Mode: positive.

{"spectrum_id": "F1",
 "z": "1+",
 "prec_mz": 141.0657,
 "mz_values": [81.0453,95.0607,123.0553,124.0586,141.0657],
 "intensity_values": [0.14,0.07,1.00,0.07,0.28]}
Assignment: Tentatively imidazole propionate, O=C(O)CCc1c[nH]cn1 (C6H8N2O2, [M+H]+). Class: Azoles. tR 6.3 min. Collision energy 30.
Peak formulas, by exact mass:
  81.0453: C4H5N2+
  95.0607: C5H7N2+
  123.0553: C6H7N2O+
  141.0657: C6H9N2O2+ (precursor)
Ranked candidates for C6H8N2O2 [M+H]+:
  imidazole propionate, O=C(O)CCc1c[nH]cn1 (53%)
  2-(1,2-dihydropyrazin-2-yl)acetic acid, O=C(O)CC1C=NC=CN1 (5%)
  not listed (42%)

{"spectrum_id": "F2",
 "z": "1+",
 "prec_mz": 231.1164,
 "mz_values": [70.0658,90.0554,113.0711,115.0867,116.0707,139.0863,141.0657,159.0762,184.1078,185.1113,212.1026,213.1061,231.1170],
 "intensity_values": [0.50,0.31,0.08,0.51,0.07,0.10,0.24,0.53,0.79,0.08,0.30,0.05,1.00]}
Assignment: Composition C9H16N3O4+; not identified further. The selected precursor is its M+1 isotope peak. tR 6.4 min. Collision energy 30.

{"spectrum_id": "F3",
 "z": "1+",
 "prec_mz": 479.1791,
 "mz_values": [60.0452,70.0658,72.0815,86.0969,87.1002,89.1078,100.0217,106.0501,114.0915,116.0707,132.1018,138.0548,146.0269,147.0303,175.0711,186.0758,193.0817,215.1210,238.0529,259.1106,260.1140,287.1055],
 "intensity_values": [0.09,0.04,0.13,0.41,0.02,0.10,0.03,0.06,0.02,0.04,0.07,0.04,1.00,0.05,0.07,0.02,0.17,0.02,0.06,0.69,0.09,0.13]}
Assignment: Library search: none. No formula scored well. By mass alone: 106.0501 C3H8NO3+, 89.1078 C4H13N2+, 86.0969 C5H12N+, 72.0815 C4H10N+, 60.0452 C2H6NO+. Possible markers: 86.0969 (leucine or isoleucine immonium). tR 6.3 min. Collision energy 30.

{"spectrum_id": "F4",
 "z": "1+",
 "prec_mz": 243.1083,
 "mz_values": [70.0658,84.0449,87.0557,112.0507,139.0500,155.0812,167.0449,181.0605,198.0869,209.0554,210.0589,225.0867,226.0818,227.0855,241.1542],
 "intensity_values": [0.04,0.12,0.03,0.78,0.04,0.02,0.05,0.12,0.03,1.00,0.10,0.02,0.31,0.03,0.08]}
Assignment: Composition C9H15N4O4+; not identified further. tR 6.5 min. Collision energy 30.
Peak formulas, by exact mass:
  84.0449: C4H6NO+
  112.0507: C4H6N3O+
  139.0500: C6H7N2O2+
  167.0449: C7H7N2O3+
  181.0605: C8H9N2O3+
  226.0818: C9H12N3O4+

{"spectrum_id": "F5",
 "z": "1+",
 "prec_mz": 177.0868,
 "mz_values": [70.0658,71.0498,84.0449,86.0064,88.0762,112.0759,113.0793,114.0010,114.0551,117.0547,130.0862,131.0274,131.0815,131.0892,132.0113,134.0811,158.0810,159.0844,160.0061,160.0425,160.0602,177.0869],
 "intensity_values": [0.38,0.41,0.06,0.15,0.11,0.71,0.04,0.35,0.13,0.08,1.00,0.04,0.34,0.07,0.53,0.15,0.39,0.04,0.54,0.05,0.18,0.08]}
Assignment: Likely formula C6H12N2O4 ([M+H]+, ion C6H13N2O4+). tR 6.5 min. Collision energy 30.

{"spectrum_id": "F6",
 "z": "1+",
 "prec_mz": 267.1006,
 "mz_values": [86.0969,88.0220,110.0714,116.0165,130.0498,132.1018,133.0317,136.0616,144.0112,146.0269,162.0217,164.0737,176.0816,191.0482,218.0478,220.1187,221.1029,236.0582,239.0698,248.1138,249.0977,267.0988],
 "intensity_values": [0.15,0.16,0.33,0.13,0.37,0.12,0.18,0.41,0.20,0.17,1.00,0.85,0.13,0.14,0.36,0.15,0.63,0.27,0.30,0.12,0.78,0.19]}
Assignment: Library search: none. No formula scored well. Precursor loses C2H4 to 239.0698, CH5N to 236.0582. By mass alone: 130.0498 C5H8NO3+, 86.0969 C5H12N+. Possible markers: 86.0969 (leucine or isoleucine immonium). tR 6.2 min. Collision energy 30.

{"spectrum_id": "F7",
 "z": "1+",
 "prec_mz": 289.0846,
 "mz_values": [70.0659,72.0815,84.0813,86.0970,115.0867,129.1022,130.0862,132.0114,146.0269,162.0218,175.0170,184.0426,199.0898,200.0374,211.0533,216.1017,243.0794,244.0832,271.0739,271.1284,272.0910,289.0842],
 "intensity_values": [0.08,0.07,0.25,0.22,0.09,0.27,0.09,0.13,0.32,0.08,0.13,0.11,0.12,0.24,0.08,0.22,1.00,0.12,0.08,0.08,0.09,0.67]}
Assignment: Best ion formula, uncertain: C11H17N2O5S+. The spectrum may be mixed. tR 6.3 min. Collision energy 30.
Peak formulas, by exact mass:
  70.0659: C4H8N+
  72.0815: C4H10N+
  84.0813: C5H10N+
  86.0970: C5H12N+
  115.0867: C5H11N2O+
  129.1022: C6H13N2O+
  130.0862: C6H12NO2+
  132.0114: C4H6NO2S+
  146.0269: C5H8NO2S+
  162.0218: C5H8NO3S+
  175.0170: C5H7N2O3S+
  184.0426: C8H10NO2S+
  199.0898: C9H15N2OS+
  200.0374: C8H10NO3S+
  211.0533: C9H11N2O2S+
  243.0794: C10H15N2O3S+
  271.0739: C11H15N2O4S+
  289.0842: C11H17N2O5S+ (precursor)

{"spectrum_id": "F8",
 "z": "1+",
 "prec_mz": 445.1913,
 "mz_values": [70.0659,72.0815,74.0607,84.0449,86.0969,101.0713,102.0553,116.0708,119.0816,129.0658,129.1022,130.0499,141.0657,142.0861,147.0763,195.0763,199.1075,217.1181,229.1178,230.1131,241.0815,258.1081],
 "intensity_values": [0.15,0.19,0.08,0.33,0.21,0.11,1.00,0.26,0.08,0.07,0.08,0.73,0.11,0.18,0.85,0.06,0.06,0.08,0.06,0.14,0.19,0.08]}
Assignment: Reads as magnesium adduct ion (MgC16H36NO9Cl+). tR 6.3 min. Collision energy 30.

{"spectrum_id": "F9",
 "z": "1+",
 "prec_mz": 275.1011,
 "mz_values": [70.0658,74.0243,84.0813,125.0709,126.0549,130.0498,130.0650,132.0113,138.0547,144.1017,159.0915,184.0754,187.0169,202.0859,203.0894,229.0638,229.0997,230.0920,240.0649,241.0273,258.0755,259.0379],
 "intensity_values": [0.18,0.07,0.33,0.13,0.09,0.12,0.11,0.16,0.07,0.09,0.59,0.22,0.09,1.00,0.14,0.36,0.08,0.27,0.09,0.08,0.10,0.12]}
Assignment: Best ion formula, uncertain: C12H16N2NaO4+. This ion alone may not settle the call. tR 6.4 min. Collision energy 30.
Peak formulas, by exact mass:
  70.0658: C4H8N+
  74.0243: C2H4NO2+
  84.0813: C5H10N+
  125.0709: C6H9N2O+
  126.0549: C6H8NO2+
  130.0498: C5H8NO3+
  130.0650: C9H8N+
  138.0547: C7H8NO2+
  144.1017: C7H14NO2+
  159.0915: C10H11N2+
  184.0754: C12H10NO+
  202.0859: C12H12NO2+
  258.0755: C12H13NNaO4+

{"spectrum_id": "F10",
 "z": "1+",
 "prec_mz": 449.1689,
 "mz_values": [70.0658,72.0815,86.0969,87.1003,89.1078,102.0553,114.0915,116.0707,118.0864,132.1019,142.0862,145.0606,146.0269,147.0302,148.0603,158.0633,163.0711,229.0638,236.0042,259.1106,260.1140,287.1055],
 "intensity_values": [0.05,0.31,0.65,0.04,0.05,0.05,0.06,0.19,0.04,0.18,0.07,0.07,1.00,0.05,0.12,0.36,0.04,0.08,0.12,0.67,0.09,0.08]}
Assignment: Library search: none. No formula scored well. By mass alone: 145.0606 C5H9N2O3+, 116.0707 C5H10NO2+, 86.0969 C5H12N+, 72.0815 C4H10N+, 70.0658 C4H8N+. Possible markers: 86.0969 (leucine or isoleucine immonium). tR 6.3 min. Collision energy 30.

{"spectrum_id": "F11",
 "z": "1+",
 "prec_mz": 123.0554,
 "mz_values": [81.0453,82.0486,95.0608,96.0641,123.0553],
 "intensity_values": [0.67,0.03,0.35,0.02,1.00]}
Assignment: [M+H-H2O]+ of C6H8N2O2; a weak lead is imidazole propionate, O=C(O)CCc1c[nH]cn1 or something close to it. tR 6.3 min. Collision energy 30.
Peak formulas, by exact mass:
  81.0453: C4H5N2+
  95.0608: C5H7N2+
  123.0553: C6H7N2O+ (precursor)
Ranked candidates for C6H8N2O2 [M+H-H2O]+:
  imidazole propionate, O=C(O)CCc1c[nH]cn1 (41%)
  not listed (59%)

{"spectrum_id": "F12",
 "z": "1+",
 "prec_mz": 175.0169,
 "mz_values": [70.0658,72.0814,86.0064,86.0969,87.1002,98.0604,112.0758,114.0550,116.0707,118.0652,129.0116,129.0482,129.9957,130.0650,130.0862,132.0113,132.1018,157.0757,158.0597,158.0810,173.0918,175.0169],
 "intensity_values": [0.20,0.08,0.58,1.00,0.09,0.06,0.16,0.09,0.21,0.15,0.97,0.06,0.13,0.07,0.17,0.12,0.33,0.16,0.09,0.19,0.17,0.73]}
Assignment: Best ion formula, uncertain: C5H7N2O3S+. tR 6.2 min. Collision energy 30.

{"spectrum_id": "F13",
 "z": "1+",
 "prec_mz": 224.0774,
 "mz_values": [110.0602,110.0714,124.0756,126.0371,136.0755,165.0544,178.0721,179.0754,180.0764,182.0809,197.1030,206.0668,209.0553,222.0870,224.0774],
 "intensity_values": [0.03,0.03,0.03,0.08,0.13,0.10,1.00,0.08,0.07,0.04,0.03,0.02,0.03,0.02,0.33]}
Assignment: Best ion formula, uncertain: C8H10N5O3+. The call may need more than this one scan. tR 6.4 min. Collision energy 30.
Peak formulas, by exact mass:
  136.0755: C6H8N4+•
  178.0721: C7H8N5O+
  224.0774: C8H10N5O3+ (precursor)
Ranked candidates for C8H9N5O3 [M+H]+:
  2-[(6-oxo-1,7-dihydropurin-2-yl)amino]propanoic acid, CC(Nc1nc2nc[nH]c2c(=O)[nH]1)C(=O)O (33%)
  not listed (67%)

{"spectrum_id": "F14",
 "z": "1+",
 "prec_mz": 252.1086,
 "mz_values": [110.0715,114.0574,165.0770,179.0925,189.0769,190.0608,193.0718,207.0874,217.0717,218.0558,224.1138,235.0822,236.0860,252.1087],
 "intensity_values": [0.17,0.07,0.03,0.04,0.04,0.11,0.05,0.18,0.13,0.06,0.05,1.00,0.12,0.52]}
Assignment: Likely formula C10H13N5O3 ([M+H]+, ion C10H14N5O3+). Class: Carboxylic acids and derivatives. tR 6.5 min. Collision energy 30.
Peak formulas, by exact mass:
  110.0715: C5H8N3+
  189.0769: C9H9N4O+
  190.0608: C9H8N3O2+
  193.0718: C8H9N4O2+
  207.0874: C9H11N4O2+
  217.0717: C10H9N4O2+
  224.1138: C9H14N5O2+
  235.0822: C10H11N4O3+
Ranked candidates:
  NC(=O)CC1NC(=O)C(Cc2cnc[nH]2)NC1=O as [M+H]+ (in silico) (20%)
  Asparaginyl-Histidine, NC(=O)CC(N)C(=O)NC(Cc1c[nH]cn1)C(=O)O as [M+H-H2O]+ (4%)
  not listed (76%)

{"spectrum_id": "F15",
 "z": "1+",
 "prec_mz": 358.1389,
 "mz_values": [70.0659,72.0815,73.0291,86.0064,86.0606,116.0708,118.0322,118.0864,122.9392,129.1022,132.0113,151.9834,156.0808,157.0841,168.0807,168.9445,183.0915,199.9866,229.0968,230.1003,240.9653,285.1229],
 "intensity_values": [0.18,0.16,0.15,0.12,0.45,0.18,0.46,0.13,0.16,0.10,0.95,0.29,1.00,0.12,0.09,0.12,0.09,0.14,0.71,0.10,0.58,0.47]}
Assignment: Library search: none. No formula scored well. Precursor loses C5H7NO3 to 229.0968. By mass alone: 156.0808 C11H10N+, 118.0864 C5H12NO2+, 116.0708 C5H10NO2+, 86.0606 C4H8NO+, 73.0291 C3H5O2+, 72.0815 C4H10N+, 70.0659 C4H8N+. Possible markers: 70.0659 (proline immonium). tR 6.4 min. Collision energy 30.

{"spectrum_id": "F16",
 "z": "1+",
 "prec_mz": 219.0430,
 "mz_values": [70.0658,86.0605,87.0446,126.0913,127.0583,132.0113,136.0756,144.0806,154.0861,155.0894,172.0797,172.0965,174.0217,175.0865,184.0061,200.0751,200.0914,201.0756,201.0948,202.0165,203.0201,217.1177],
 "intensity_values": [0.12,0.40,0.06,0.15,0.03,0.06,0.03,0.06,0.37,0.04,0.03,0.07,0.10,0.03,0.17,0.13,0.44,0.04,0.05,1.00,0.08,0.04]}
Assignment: Best ion formula, uncertain: C7H11N2O4S+. tR 6.4 min. Collision energy 30.
Peak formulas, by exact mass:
  70.0658: C4H8N+
  86.0605: C4H8NO+
  87.0446: C4H7O2+
  132.0113: C4H6NO2S+
  174.0217: C6H8NO3S+
  184.0061: C7H6NO3S+
  202.0165: C7H8NO4S+

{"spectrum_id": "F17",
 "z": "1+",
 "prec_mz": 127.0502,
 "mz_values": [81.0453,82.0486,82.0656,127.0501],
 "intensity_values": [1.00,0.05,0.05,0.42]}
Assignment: Tentatively 4-imidazoleacetic acid, O=C(O)Cc1cnc[nH]1 (C5H6N2O2, [M+H]+). Class: Azoles. tR 6.5 min. Collision energy 30.
Peak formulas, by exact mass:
  81.0453: C4H5N2+
  127.0501: C5H7N2O2+ (precursor)
Ranked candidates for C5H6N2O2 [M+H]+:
  4-imidazoleacetic acid, O=C(O)Cc1cnc[nH]1 (51%)
  not listed (49%)

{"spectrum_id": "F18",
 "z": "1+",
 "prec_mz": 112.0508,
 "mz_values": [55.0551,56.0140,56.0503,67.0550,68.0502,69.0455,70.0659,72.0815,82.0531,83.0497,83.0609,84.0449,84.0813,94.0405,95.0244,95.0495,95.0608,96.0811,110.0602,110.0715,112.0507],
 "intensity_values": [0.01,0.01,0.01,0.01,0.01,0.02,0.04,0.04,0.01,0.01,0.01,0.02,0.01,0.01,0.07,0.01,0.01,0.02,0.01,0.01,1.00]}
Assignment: Likely formula C4H5N3O ([M+H]+, ion C4H6N3O+). tR 6.5 min. Collision energy 30.

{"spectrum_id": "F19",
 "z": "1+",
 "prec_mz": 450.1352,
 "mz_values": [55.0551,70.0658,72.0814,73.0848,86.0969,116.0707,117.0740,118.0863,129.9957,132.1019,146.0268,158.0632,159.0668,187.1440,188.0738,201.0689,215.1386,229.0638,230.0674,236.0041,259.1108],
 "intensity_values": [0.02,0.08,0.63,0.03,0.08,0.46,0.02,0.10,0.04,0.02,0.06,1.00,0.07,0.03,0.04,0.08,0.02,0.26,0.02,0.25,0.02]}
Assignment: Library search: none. No formula scored well. By mass alone: 118.0863 C5H12NO2+, 116.0707 C5H10NO2+, 86.0969 C5H12N+, 72.0814 C4H10N+, 70.0658 C4H8N+. tR 6.4 min. Collision energy 30.

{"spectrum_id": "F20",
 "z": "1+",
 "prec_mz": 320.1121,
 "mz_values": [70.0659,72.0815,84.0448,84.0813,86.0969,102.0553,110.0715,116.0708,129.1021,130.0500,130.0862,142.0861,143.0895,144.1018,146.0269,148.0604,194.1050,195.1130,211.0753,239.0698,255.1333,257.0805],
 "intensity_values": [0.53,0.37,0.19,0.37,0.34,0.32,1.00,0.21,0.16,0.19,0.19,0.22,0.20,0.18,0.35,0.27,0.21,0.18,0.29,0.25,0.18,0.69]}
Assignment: Best ion formula, uncertain: C14H19NNaO6+. The call may need more than this one scan. tR 6.3 min. Collision energy 30.

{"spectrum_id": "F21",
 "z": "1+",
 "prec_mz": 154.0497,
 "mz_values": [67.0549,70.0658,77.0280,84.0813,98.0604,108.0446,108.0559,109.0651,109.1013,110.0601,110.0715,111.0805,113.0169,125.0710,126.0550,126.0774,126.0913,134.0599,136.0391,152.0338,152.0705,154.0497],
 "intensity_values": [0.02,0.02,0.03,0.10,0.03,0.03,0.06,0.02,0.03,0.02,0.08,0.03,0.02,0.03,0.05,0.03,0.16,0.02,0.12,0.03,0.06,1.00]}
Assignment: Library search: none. No formula scored well. Precursor loses H2O to 136.0391, CO to 126.0550, CO2 to 110.0601, CH2O2 to 108.0446. By mass alone: 98.0604 C5H8NO+, 70.0658 C4H8N+, 67.0549 C5H7+. tR 6.5 min. Collision energy 30.

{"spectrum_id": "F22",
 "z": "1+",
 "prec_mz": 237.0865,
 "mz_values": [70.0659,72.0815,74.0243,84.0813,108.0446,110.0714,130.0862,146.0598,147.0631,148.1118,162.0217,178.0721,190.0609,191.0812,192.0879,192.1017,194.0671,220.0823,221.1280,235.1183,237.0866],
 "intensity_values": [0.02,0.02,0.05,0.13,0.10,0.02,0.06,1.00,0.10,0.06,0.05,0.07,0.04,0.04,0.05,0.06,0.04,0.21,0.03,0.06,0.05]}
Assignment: Likely formula C11H12N2O4 ([M+H]+, ion C11H13N2O4+). tR 6.5 min. Collision energy 30.
Peak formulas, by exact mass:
  74.0243: C2H4NO2+
  84.0813: C5H10N+
  108.0446: C6H6NO+
  146.0598: C9H8NO+
  191.0812: C10H11N2O2+
  237.0866: C11H13N2O4+ (precursor)
Ranked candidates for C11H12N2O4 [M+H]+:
  3-(3-hydroxy-2-oxo-2,3-dihydro-1H-indol-3-yl)-alanine, NC(CC1(O)C(=O)Nc2ccccc21)C(=O)O (23%)
  O=C(O)C1CC2(O)c3ccccc3NC2(O)N1 (4%)
  not listed (73%)

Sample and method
Sample origin: Mus musculus gut microbiota
Mass spectrometer: Thermo Q Exactive Orbitrap
Treatment: 13C-cellulose
Material: culture medium of fecal microbiota
Dose: 4 g/L
Time: 24 h
Method: HILIC positive mode
This injection: matrix: Media
Dataset: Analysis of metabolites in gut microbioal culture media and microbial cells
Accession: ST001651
